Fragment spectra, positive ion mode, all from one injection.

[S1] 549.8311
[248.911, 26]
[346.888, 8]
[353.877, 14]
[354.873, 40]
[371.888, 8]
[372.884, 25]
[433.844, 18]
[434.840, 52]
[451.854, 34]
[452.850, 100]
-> Likely inorganic or metal-containing ion. Confidence 0.80. It comes off at 2.1 min.

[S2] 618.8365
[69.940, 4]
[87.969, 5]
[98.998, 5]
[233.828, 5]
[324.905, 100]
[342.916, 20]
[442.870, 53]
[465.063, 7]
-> Likely inorganic or metal-containing ion. Confidence 0.80. It comes off at 2.1 min.

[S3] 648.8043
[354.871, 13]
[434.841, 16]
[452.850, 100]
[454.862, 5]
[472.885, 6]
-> Likely inorganic or metal-containing ion. Confidence 0.65. It comes off at 2.1 min.

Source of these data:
Organism or sample type: Clostridium difficile
Acquired on: UHPLC dionex 3000- qExactive Focus
Run details: strain: 630Δerm; medium: sporulation medium; material: peptidoglycan muropeptides from vegetative cells; genotype: csfV ΔpgdA ΔpgdB triple mutant; time: 6 h exponential growth
Data set: 2020 LCMS CdifficilePGs deacetylation
MassIVE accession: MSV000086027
